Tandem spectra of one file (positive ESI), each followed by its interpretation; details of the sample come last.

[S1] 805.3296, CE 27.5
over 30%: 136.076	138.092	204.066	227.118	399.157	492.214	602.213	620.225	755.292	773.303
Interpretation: Losses from the precursor: CH4O to 773.303. Low-mass fragments fit 138.092 C8H12NO+, 136.076 C8H10NO+. Possible markers: 136.076 (tyrosine immonium). No formula scored well. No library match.

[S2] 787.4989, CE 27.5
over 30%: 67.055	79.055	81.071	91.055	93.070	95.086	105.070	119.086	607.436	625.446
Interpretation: Losses from the precursor: C6H10O5 to 625.446, C6H12O6 to 607.436. Low-mass fragments fit 119.086 C9H11+, 105.070 C8H9+, 95.086 C7H11+, 93.070 C7H9+, 91.055 C7H7+, 81.071 C6H9+, 79.055 C6H7+. Possible markers: 91.055 (benzyl or tropylium). No formula scored well. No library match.

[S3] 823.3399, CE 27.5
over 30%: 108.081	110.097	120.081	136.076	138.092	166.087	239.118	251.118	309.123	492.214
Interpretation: Low-mass fragments fit 138.092 C8H12NO+, 136.076 C8H10NO+, 120.081 C8H10N+, 110.097 C7H12N+, 108.081 C7H10N+. Possible markers: 136.076 (tyrosine immonium), 120.081 (phenylalanine immonium). No formula scored well. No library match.

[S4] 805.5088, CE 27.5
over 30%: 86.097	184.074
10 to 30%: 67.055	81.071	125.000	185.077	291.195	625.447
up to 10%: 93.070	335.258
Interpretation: Losses from the precursor: C6H12O6 to 625.447. Low-mass fragments fit 93.070 C7H9+, 86.097 C5H12N+, 81.071 C6H9+. No formula scored well. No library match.

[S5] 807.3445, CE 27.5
over 30%: 108.081 [C7H10N+]	110.097 [C7H12N+]	138.091 [C8H12NO+]	166.087 [C9H12NO2+]	239.118 [C15H15N2O+]	265.098 [C16H13N2O2+]	285.124 [C16H17N2O3+]	636.256 [C33H38N3O10+ (C8H13NO3 lost)]	652.249	667.274
Interpretation: Ion formula probably C41H51N4O13+.

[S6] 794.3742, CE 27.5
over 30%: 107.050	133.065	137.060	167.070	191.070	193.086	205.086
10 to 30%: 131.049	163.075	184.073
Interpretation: Low-mass fragments fit 107.050 C7H7O+. No formula scored well. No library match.

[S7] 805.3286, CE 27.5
over 30%: 172.039 [C10H6NO2+]	204.066 [C11H10NO3+]	227.118 [C14H15N2O+]	398.150 [C24H20N3O3+]	399.158 [C24H21N3O3+•]	602.213 [C32H32N3O9+]	611.250	620.224 [C32H34N3O10+ (C9H15NO3 lost)]	755.292 [C40H43N4O11+ (CH6O2 lost)]	773.303 [C40H45N4O12+ (CH4O lost)]
Interpretation: Likely Ep-PxB-5, C=CC1=C(C)C(=Cc2[nH]c(C3c4[nH]c(Cc5[nH]c(C=O)c(C)c5CCOC5OC(CO)C(O)C(O)C5O)c(C)c4C(=O)C3C(=O)OC)c(CCC(=O)O)c2C)NC1=O or a close isomer (C41H48N4O13, [M+H]+). Likely class: Tetrapyrroles and derivatives.
Chance of each structure for C41H48N4O13 [M+H]+: Ep-PxB-5, C=CC1=C(C)C(=Cc2[nH]c(C3c4[nH]c(Cc5[nH]c(C=O)c(C)c5CCOC5OC(CO)C(O)C(O)C5O)c(C)c4C(=O)C3C(=O)OC)c(CCC(=O)O)c2C)NC1=O: 0.71; C=CC1=C(C)C(=Cc2[nH]c(C3c4[nH]c(Cc5[nH]c(C=O)c(C)c5CCO)c(C)c4C(=O)C3C(=O)OC)c(CCC(=O)OC3OC(CO)C(O)C(O)C3O)c2C)NC1=O (in silico): 0.06; something else: 0.23

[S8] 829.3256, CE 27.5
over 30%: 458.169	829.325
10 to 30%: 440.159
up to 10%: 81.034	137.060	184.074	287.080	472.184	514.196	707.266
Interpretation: Low-mass fragments fit 81.034 C5H5O+. No formula scored well. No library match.

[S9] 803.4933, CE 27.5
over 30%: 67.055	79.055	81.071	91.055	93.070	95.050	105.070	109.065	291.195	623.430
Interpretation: Losses from the precursor: C6H12O6 to 623.430. Low-mass fragments fit 109.065 C7H9O+, 105.070 C8H9+, 95.050 C6H7O+, 93.070 C7H9+, 91.055 C7H7+, 81.071 C6H9+, 79.055 C6H7+. Possible markers: 91.055 (benzyl or tropylium). No formula scored well. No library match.

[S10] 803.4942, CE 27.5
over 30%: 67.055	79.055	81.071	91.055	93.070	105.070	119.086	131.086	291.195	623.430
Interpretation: Low-mass fragments fit 131.086 C10H11+, 119.086 C9H11+, 105.070 C8H9+, 93.070 C7H9+, 91.055 C7H7+, 81.071 C6H9+, 79.055 C6H7+. Possible markers: 91.055 (benzyl or tropylium). No formula scored well. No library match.

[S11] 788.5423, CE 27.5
over 30%: 86.097 [C5H12N+]	184.073 [C5H15NO4P+]
10 to 30%: 125.000 [C2H6O4P+]
up to 10%: 60.082 [C3H10N+]	71.074
Interpretation: Likely the lipid PS 36:2 (C42H78NO10P, [M+H]+).

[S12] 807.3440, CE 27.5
over 30%: 110.097 [C7H12N+]	138.091 [C8H12NO+]	166.086 [C9H12NO2+]	239.118 [C15H15N2O+]	251.118 [C16H15N2O+]	281.129 [C17H17N2O2+]	309.123 [C18H17N2O3+]	341.150 [C19H21N2O4+]	624.255 [C32H38N3O10+ (C9H13NO3 lost)]	636.255 [C33H38N3O10+ (C8H13NO3 lost)]
Interpretation: Ion formula probably C41H51N4O13+.

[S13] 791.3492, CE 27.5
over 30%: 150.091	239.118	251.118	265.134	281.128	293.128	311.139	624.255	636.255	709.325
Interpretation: Low-mass fragments fit 150.091 C9H12NO+. No formula scored well. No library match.

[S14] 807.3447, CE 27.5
over 30%: 110.097 [C7H12N+]	138.092 [C8H12NO+]	166.086 [C9H12NO2+]	239.118 [C15H15N2O+]	251.118 [C16H15N2O+]	281.129 [C17H17N2O2+]	341.150 [C19H21N2O4+]	594.245 [C31H36N3O9+]	624.255	636.255 [C33H38N3O10+ (C8H13NO3 lost)]
Interpretation: Ion formula probably C41H51N4O13+.

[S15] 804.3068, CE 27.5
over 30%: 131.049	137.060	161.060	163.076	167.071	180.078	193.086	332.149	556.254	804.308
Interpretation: No formula scored well. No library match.

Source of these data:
Species named by the depositors: Musa balbisiana
Instrument: Q Exactive
Dataset: Reference metabolome of Musa balbisiana, several tissues, redundant spectra removed
